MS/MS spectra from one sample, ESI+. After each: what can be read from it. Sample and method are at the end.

{"Spectrum": "S1", "PrecMz": 419.2297, "PrecursorCharge": "1+", "productMz": [70.0656,72.0812,86.0968,120.0809,127.0869,129.1025,155.0819,157.0978,166.0865,217.1353,263.1395,272.1614,320.1607,419.2324], "h": [100,10,3,5,22,2,17,3,3,4,75,3,14,2], "annotation": ["C4H8N+","C4H10N+","","C8H10N+","C6H11N2O+","","C7H11N2O2+","","","","C14H19N2O3+ (loss of C7H12N2O2)","","C16H22N3O4+ (loss of C5H9NO)","precursor"]}
Interpretation: Likely formula C21H30N4O5 ([M+H]+, ion C21H31N4O5+). This scan alone may not settle the call. tR 262 s.
Structure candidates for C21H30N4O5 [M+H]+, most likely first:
- 0.16 CC(C)C(N)C(=O)N1CCCC1C(=O)NCC(=O)NC(Cc1ccccc1)C(=O)O (in silico)
- 0.84 not listed

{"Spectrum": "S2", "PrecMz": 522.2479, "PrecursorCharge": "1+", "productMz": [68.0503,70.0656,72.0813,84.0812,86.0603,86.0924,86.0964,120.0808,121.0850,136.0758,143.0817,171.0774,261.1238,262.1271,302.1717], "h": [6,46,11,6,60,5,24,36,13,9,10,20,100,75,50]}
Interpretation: Low-mass fragments fit 143.0817 C6H11N2O2+, 136.0758 C8H10NO+, 120.0808 C8H10N+, 86.0964 C5H12N+, 86.0603 C4H8NO+, 84.0812 C5H10N+, 72.0813 C4H10N+, 70.0656 C4H8N+. Possible markers: 120.0808 (phenylalanine immonium), 86.0964 (leucine or isoleucine immonium), 70.0656 (proline immonium). No formula scored well. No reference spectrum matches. tR 252 s.

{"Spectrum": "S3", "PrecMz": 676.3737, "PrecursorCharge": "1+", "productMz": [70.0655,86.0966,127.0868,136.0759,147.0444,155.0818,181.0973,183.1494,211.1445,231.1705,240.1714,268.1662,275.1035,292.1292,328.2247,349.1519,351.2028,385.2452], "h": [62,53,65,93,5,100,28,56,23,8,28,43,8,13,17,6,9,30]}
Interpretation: Low-mass fragments fit 155.0818 C7H11N2O2+, 136.0759 C8H10NO+, 127.0868 C6H11N2O+, 86.0966 C5H12N+, 70.0655 C4H8N+. Possible markers: 136.0759 (tyrosine immonium), 86.0966 (leucine or isoleucine immonium), 70.0655 (proline immonium). No formula scored well. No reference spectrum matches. tR 267 s.

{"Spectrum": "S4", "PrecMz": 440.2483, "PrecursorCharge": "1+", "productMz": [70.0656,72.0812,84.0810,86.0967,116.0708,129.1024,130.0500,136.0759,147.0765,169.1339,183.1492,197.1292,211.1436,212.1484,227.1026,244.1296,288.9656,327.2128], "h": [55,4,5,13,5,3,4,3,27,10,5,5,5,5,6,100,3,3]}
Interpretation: Low-mass fragments fit 169.1339 C9H17N2O+, 147.0765 C5H11N2O3+, 86.0967 C5H12N+, 70.0656 C4H8N+. Possible markers: 70.0656 (proline immonium). No formula scored well. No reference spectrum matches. tR 256 s.

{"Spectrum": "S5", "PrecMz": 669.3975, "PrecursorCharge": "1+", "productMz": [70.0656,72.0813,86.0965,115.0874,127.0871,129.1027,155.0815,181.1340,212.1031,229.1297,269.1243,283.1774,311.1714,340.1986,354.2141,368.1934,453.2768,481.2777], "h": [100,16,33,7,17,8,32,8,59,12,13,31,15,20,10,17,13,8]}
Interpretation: Low-mass fragments fit 155.0815 C7H11N2O2+, 129.1027 C6H13N2O+, 127.0871 C6H11N2O+, 86.0965 C5H12N+, 72.0813 C4H10N+, 70.0656 C4H8N+. Possible markers: 86.0965 (leucine or isoleucine immonium), 70.0656 (proline immonium). Formula candidates: C35H53N6O7+ (score 0.09, explains 94%). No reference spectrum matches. tR 269 s.

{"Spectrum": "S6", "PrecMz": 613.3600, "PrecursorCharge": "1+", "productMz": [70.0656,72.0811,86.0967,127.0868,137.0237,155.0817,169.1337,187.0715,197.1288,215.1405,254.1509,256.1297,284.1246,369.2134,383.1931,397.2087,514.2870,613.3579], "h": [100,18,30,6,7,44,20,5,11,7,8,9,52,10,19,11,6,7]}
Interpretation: Low-mass fragments fit 169.1337 C9H17N2O+, 155.0817 C7H11N2O2+, 127.0868 C6H11N2O+, 86.0967 C5H12N+, 72.0811 C4H10N+, 70.0656 C4H8N+. Possible markers: 86.0967 (leucine or isoleucine immonium), 70.0656 (proline immonium). Formula candidates: C33H49N4O7+ (score 0.18, explains 88%). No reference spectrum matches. tR 256 s.

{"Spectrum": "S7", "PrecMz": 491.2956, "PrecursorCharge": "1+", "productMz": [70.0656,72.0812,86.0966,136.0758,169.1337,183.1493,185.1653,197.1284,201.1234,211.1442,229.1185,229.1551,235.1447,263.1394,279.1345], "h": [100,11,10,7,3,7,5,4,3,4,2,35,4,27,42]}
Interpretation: Low-mass fragments fit 136.0758 C8H10NO+, 86.0966 C5H12N+, 72.0812 C4H10N+, 70.0656 C4H8N+. Possible markers: 70.0656 (proline immonium). Formula candidates: C27H43N2O4S+ (score 0.08, explains 98%). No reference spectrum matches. tR 250 s.

{"Spectrum": "S8", "PrecMz": 527.3195, "PrecursorCharge": "1+", "productMz": [70.0656,86.0967,127.0868,143.1180,155.0818,157.1340,171.1130,185.1291,189.1236,240.1713,246.1453,268.1659,343.1982], "h": [72,47,11,10,82,9,10,2,16,9,5,26,100], "annotation": ["C4H8N+","C5H12N+","C6H11N2O+","C7H15N2O+","C7H11N2O2+","C8H17N2O+","C8H15N2O2+","","C8H17N2O3+","C12H22N3O2+","C10H20N3O4+","C13H22N3O3+","C15H27N4O5+ (loss of C9H16N2O2)"]}
Interpretation: Likely formula C24H42N6O7 ([M+H]+, ion C24H43N6O7+). tR 264 s.

{"Spectrum": "S9", "PrecMz": 491.2870, "PrecursorCharge": "1+", "productMz": [70.0656,72.0812,86.0967,116.0708,136.0759,183.1492,185.1651,213.1604,229.1551,235.1447,263.1393,279.1343], "h": [60,4,3,4,21,3,3,3,100,9,2,4], "annotation": ["C4H8N+","C4H10N+","","","C8H10NO+","","","","C11H21N2O3+","C13H19N2O2+","",""]}
Interpretation: Likely formula C25H38N4O6 ([M+H]+, ion C25H39N4O6+). tR 263 s.
Structure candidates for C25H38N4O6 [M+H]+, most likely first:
- 0.18 tyrosyl-l-valyl-l-prolyl-l-leucine, CC(C)CC(NC(=O)C1CCCN1C(=O)C(NC(=O)C(N)Cc1ccc(O)cc1)C(C)C)C(=O)O
- 0.03 CCC(C)C(NC(=O)C1CCCN1C(=O)C(NC(=O)C(N)Cc1ccc(O)cc1)C(C)C)C(=O)O (in silico)
- 0.79 not listed

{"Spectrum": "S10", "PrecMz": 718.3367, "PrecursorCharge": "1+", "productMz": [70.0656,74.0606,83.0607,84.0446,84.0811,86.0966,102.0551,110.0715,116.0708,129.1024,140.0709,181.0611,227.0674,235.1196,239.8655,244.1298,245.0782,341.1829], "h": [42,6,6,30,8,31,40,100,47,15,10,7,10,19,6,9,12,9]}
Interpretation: Low-mass fragments fit 140.0709 C7H10NO2+, 129.1024 C6H13N2O+, 116.0708 C5H10NO2+, 110.0715 C5H8N3+, 102.0551 C4H8NO2+, 86.0966 C5H12N+, 84.0811 C5H10N+, 84.0446 C4H6NO+, 83.0607 C4H7N2+, 74.0606 C3H8NO+, 70.0656 C4H8N+. Possible markers: 110.0715 (histidine immonium), 86.0966 (leucine or isoleucine immonium), 84.0446 (glutamate or glutamine fragment). Formula candidates: C40H52N3O5S2+ (score 0.13, explains 94%). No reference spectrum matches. tR 269 s.

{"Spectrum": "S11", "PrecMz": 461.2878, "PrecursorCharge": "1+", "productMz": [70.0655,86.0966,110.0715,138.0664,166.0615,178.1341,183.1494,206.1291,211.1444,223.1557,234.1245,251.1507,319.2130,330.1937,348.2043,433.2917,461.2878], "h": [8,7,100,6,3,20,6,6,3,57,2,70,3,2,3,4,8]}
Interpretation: Low-mass fragments fit 138.0664 C6H8N3O+, 110.0715 C5H8N3+, 86.0966 C5H12N+, 70.0655 C4H8N+. Possible markers: 110.0715 (histidine immonium). Formula candidates: C23H37N6O4+ (score 0.29, explains 100%). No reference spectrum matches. tR 251 s.

{"Spectrum": "S12", "PrecMz": 727.3990, "PrecursorCharge": "1+", "productMz": [70.0656,72.0812,86.0967,102.0554,118.0867,127.0868,155.0817,186.1238,187.0715,197.1286,215.1396,231.1708,243.1355,256.1294,284.1246,369.2139,397.2087,514.2875], "h": [58,11,19,5,5,13,66,22,6,8,8,6,6,12,100,16,26,36], "annotation": ["C4H8N+","C4H10N+","C5H12N+","C4H8NO2+","C5H12NO2+","C6H11N2O+","C7H11N2O2+","C8H16N3O2+","C7H11N2O4+","C10H17N2O2+","C10H19N2O3+","C11H23N2O3+","C12H15N6+","C11H18N3O4+","C12H18N3O5+","","","C23H40N5O8+"]}
Interpretation: Tentative composition C32H55N8O11+. tR 267 s.

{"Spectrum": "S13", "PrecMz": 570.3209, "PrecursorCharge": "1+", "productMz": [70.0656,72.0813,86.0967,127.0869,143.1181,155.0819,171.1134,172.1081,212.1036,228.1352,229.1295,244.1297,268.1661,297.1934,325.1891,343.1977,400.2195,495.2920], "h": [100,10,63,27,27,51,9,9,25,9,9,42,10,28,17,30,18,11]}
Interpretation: Low-mass fragments fit 172.1081 C7H14N3O2+, 171.1134 C8H15N2O2+, 155.0819 C7H11N2O2+, 143.1181 C7H15N2O+, 127.0869 C6H11N2O+, 86.0967 C5H12N+, 72.0813 C4H10N+, 70.0656 C4H8N+. Possible markers: 86.0967 (leucine or isoleucine immonium), 70.0656 (proline immonium). No formula scored well. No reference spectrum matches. tR 250 s.

{"Spectrum": "S14", "PrecMz": 399.1277, "PrecursorCharge": "1+", "productMz": [70.0656,72.0814,86.0966,116.0710,129.1025,143.1184,155.0818,171.1131,183.1501,189.1250,229.1552,279.0857,286.1761,356.1223,382.1029,399.1283], "h": [31,4,14,2,2,5,2,1,1,1,32,9,2,4,2,100], "annotation": ["C4H8N+","C4H10N+","C5H12N+","C5H10NO2+","C6H13N2O+","C7H15N2O+","C7H11N2O2+","C8H15N2O2+","","","","C13H12N4NaO2+ (loss of C4H8O4)","","C16H19N3NaO5+ (loss of HNCO)","C17H17N3NaO6+ (loss of NH3)","precursor"]}
Interpretation: The ion is C17H20N4NaO6+. Likely class: Pteridines and derivatives. tR 265 s.

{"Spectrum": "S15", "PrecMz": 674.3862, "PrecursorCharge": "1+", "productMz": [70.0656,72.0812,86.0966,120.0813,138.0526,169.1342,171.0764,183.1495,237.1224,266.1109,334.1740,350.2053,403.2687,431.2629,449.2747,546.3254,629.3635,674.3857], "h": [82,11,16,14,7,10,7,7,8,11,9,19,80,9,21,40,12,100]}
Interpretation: Precursor loses CH3NO to 629.3635. Low-mass fragments fit 171.0764 C7H11N2O3+, 169.1342 C9H17N2O+, 120.0813 C8H10N+, 86.0966 C5H12N+, 72.0812 C4H10N+, 70.0656 C4H8N+. Possible markers: 120.0813 (phenylalanine immonium), 86.0966 (leucine or isoleucine immonium), 70.0656 (proline immonium). No formula scored well. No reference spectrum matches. tR 253 s.

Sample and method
Source: Clostridium coccoides
Mass spectrometer: Q Exactive
Method: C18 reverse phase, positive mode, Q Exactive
Setting: anaerobic culture
Time: 120 h
Medium: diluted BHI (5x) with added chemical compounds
Extract: methanol-water (1:1)
Project: Human Gut Bacteria Biotransformation test on BHI5x
Accession: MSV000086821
